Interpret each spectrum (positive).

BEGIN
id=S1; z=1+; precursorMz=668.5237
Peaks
57.034(27)
59.050(251) "C3H7O+"
87.044(23)
88.076(46) "C4H10NO+"
89.060(130)
95.086(24)
106.086(45) "C4H12NO2+"
117.091(60) "C6H13O2+"
133.086(72)
344.259(26)
348.290(175) "C22H38NO2+"
350.305(633) "C22H40NO2+"
351.309(54)
364.285(70) "C22H38NO3+"
366.301(999) "C22H40NO3+"
367.305(93)
388.283(97) "C24H38NO3+"
668.521(227) "precursor"
END
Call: Best ion formula, uncertain: C42H70NO5+. Estimated probability 0.82. Retention 9.4 min.

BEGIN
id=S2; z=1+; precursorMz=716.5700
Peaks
57.034(43) "C3H5O+"
57.070(232) "C4H9+"
59.050(495) "C3H7O+"
71.086(375) "C5H11+"
73.065(30)
85.101(272) "C6H13+"
87.044(196) "C4H7O2+"
89.060(999)
95.086(34)
109.101(30)
115.075(31)
117.091(151) "C6H13O2+"
121.065(153) "C8H9O+"
130.086(32)
133.086(548)
135.080(83) "C9H11O+"
147.080(85) "C10H11O+"
149.097(32)
163.112(47) "C11H15O+"
165.091(123) "C10H13O2+"
177.113(147)
221.139(29)
291.231(100) "C19H31O2+"
348.289(32)
366.299(26)
417.371(31)
447.257(73) "C22H39O9+"
573.401(36)
END
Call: [M+NH4]+ of C40H74O9; a weak lead is CCCCCCCCCCCCCCCCCCc1ccc(OCCOCCOCCOCCOCCOCCOCCOCCO)cc1 or something close to it. Likely class: Phenol ethers. Estimated probability 0.52. Retention 9.4 min.
Chance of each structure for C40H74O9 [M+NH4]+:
CCCCCCCCCCCCCCCCCCc1ccc(OCCOCCOCCOCCOCCOCCOCCOCCO)cc1: 0.11
none of these: 0.89

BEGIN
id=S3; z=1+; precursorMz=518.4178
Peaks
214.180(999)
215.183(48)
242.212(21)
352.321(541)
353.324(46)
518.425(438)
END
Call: Ranked ion formulas (unconfirmed): C32H56NO4+ (77% of fragment height). Retention 9.4 min.

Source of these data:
Organism: Mus musculus
Mass spectrometer: Q Exactive
Study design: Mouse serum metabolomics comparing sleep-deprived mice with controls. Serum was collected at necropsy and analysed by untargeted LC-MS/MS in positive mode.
Health: healthy
Strain: C57BL/6N
Method: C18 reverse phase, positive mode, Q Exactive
Extract: methanol-water (4:1)
Material: serum
Treatment: control (no sleep deprivation)
Project: ONR Primary - plasma
